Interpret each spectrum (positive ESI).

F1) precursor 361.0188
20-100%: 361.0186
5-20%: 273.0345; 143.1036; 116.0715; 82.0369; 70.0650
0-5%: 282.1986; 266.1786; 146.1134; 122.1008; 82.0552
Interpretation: Small ions: 116.0715 C5H10NO2+, 70.0650 C4H8N+. Eluted at 32.4 min.

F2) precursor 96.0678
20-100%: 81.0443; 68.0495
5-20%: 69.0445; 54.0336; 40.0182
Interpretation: Small ions: 81.0443 C4H5N2+, 69.0445 C3H5N2+, 68.0495 C4H6N+, 54.0336 C3H4N+, 40.0182 C2H2N+. Eluted at 32.4 min.

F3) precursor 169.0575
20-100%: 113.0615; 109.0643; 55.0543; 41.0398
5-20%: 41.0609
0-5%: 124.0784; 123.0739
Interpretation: The ion is C5H10N2NaO3+. This ion alone may not settle the call. Eluted at 32.9 min.

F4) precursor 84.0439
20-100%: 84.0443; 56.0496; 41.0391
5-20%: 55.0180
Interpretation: Likely formula C4H5NO ([M+H]+, ion C4H6NO+). Eluted at 33.1 min.
Assigned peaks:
  m/z 41.0391 C3H5+
  m/z 55.0180 C3H3O+
  m/z 56.0496 C3H6N+
  m/z 84.0443 C4H6NO+ (precursor)
Chance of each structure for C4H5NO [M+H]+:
  1H-pyrrol-2-ol, Oc1ccc[nH]1 0.06
  3-methylideneazetidin-2-one, C=C1CNC1=O 0.05
  allyl isocyanate, C=CCN=C=O 0.04
  other 0.85

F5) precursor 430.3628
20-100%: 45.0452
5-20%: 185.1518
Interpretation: Tentative formulas, best first: C23H48N3O4+, score 0.25. Eluted at 33.2 min.

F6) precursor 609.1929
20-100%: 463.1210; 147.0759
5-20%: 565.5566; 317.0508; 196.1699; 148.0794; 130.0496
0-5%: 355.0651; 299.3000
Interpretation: Small ions: 147.0759 C5H11N2O3+, 130.0496 C5H8NO3+. Eluted at 33.3 min.

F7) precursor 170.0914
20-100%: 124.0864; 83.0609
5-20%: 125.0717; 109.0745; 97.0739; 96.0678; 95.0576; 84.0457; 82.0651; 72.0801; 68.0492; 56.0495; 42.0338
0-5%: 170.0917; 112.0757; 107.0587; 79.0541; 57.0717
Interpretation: [M+H]+ of C7H11N3O2, probably 1-Methyl-L-histidine, Cn1cnc(CC(N)C(=O)O)c1. Class: Carboxylic acids and derivatives. Eluted at 33.5 min.
Assigned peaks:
  m/z 42.0338 C2H4N+
  m/z 56.0495 C3H6N+
  m/z 68.0492 C4H6N+
  m/z 72.0801 C4H10N+
  m/z 79.0541 C6H7+
  m/z 82.0651 C5H8N+
  m/z 83.0609 C4H7N2+ (piece *c1cn(C)cn1)
  m/z 112.0757 C6H10NO+
  m/z 124.0864 C6H10N3+
  m/z 125.0717 C6H9N2O+
  m/z 170.0917 C7H12N3O2+ (precursor)
Chance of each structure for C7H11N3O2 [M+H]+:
  1-Methyl-L-histidine, Cn1cnc(CC(N)C(=O)O)c1 0.86
  other 0.14

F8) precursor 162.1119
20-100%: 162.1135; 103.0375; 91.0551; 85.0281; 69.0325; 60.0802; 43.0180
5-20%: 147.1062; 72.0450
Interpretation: The ion is C7H16NO3+. Eluted at 33.8 min.
Assigned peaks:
  m/z 43.0180 C2H3O+
  m/z 60.0802 C3H10N+
  m/z 69.0325 C4H5O+
  m/z 72.0450 C3H6NO+
  m/z 85.0281 C4H5O2+
  m/z 91.0551 C7H7+
  m/z 162.1135 C7H16NO3+ (precursor)

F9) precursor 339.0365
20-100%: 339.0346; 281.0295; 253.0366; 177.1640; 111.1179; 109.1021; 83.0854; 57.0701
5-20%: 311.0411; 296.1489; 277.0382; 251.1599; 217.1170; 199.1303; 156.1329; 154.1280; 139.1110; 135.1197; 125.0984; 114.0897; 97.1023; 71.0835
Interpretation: Precursor loses C3H2O3 to 253.0366. Small ions: 109.1021 C8H13+, 83.0854 C6H11+, 57.0701 C4H9+. Eluted at 34.1 min.

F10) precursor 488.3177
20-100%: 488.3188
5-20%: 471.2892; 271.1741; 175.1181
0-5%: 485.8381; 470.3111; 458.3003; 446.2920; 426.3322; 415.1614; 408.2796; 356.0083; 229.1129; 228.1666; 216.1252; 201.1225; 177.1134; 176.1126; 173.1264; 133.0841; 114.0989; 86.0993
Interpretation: Best ion formula, uncertain: C21H42N7O6+. Eluted at 34.4 min.
Assigned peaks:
  m/z 175.1181 C6H15N4O2+
  m/z 176.1126 C5H14N5O2+
  m/z 201.1225 C9H17N2O3+
  m/z 229.1129 C5H17N4O6+
  m/z 408.2796 C17H38N5O6+
  m/z 470.3111 C21H40N7O5+
  m/z 471.2892 C21H39N6O6+
  m/z 488.3188 C21H42N7O6+ (precursor)

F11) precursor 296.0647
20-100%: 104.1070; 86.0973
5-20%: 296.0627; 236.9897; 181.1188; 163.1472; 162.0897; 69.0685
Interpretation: [M+K]+ of C8H20NO6P, probably Glycero-3-phosphocholine, C[N+](C)(C)CCOP(=O)([O-])OCC(O)CO. This ion alone may not settle the call. Eluted at 34.4 min.
Assigned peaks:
  m/z 86.0973 C5H12N+
  m/z 104.1070 C5H14NO+ choline
  m/z 296.0627 C8H20KNO6P+ (precursor)

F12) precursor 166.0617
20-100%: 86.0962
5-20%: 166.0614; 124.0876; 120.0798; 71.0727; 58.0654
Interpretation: Best ion formula, uncertain: C5H13NO3P+. This ion alone may not settle the call. Eluted at 34.5 min.
Assigned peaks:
  m/z 58.0654 C3H8N+
  m/z 86.0962 C5H12N+
  m/z 166.0614 C5H13NO3P+ (precursor)

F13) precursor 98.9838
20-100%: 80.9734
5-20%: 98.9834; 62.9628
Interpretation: Best ion formula, uncertain: H4O4P+. Possibly formed in the source. Eluted at 34.7 min.
Assigned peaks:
  m/z 80.9734 H2O3P+
  m/z 98.9834 H4O4P+ (precursor)

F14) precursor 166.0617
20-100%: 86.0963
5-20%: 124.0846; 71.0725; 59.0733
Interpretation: Best ion formula, uncertain: C5H13NO3P+. This ion alone may not settle the call. Eluted at 35.1 min.
Assigned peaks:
  m/z 86.0963 C5H12N+

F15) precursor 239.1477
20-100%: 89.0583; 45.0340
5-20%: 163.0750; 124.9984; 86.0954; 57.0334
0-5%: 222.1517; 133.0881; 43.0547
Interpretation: Likely formula C10H22O6 ([M+H]+, ion C10H23O6+). This scan alone may not settle the call. Eluted at 35.4 min.
Assigned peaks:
  m/z 43.0547 C3H7+
  m/z 45.0340 C2H5O+
  m/z 57.0334 C3H5O+
Chance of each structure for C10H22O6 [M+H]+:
  pentaethylene glycol, OCCOCCOCCOCCOCCO 0.46
  other 0.54

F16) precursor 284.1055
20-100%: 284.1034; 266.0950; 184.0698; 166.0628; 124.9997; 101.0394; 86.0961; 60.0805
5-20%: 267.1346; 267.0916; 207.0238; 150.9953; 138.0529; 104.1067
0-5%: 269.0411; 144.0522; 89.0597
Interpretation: Precursor loses H2O to 266.0950. Small ions: 104.1067 C5H14NO+, 101.0394 C8H5+, 86.0961 C5H12N+, 60.0805 C3H10N+. Eluted at 35.4 min.

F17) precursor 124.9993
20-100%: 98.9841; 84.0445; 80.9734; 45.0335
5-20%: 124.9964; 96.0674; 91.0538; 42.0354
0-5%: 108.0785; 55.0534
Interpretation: Best ion formula, uncertain: C2H6O4P+. Possibly formed in the source. Eluted at 35.5 min.
Assigned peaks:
  m/z 45.0335 C2H5O+
  m/z 80.9734 H2O3P+
  m/z 98.9841 H4O4P+

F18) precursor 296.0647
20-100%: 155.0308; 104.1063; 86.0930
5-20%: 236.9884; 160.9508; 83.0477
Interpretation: Best ion formula, uncertain: C8H20KNO6P+. This ion alone may not settle the call. Eluted at 35.6 min.

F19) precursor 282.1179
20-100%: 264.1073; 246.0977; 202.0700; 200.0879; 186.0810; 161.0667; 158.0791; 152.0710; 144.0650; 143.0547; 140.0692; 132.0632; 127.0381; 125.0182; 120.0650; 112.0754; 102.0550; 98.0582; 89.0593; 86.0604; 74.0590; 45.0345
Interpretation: Best ion formula, uncertain: C10H20NO8+. Eluted at 35.6 min.
Assigned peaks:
  m/z 45.0345 C2H5O+
  m/z 74.0590 C3H8NO+
  m/z 86.0604 C4H8NO+
  m/z 89.0593 C4H9O2+
  m/z 102.0550 C4H8NO2+
  m/z 112.0754 C6H10NO+
  m/z 120.0650 C4H10NO3+
  m/z 127.0381 C6H7O3+
  m/z 144.0650 C6H10NO3+
  m/z 152.0710 C8H10NO2+
  m/z 202.0700 C8H12NO5+
  m/z 246.0977 C10H16NO6+
  m/z 264.1073 C10H18NO7+

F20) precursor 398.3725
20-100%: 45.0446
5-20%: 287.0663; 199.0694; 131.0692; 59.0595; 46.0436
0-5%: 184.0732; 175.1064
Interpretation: Small ions: 59.0595 C2H7N2+. Tentative formulas, best first: C23H48N3O2+, score 0.31. Eluted at 35.9 min.

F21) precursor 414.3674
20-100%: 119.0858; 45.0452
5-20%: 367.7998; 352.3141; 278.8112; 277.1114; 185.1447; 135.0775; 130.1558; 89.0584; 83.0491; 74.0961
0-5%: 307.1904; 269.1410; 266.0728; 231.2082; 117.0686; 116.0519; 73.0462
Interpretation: Small ions: 119.0858 C9H11+, 89.0584 C4H9O2+, 74.0961 C4H12N+. Tentative formulas, best first: C23H48N3O3+, score 0.19. Eluted at 36.1 min.

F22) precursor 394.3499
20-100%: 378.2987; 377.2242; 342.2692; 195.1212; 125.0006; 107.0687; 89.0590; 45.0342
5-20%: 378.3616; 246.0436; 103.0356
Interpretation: Small ions: 89.0590 C4H9O2+, 45.0342 C2H5O+. Eluted at 36.1 min.

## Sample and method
Sample origin: Homo sapiens
Mass spectrometer: 6545 Q-TOF LC/MS
Dose: 12 uL injection
Title: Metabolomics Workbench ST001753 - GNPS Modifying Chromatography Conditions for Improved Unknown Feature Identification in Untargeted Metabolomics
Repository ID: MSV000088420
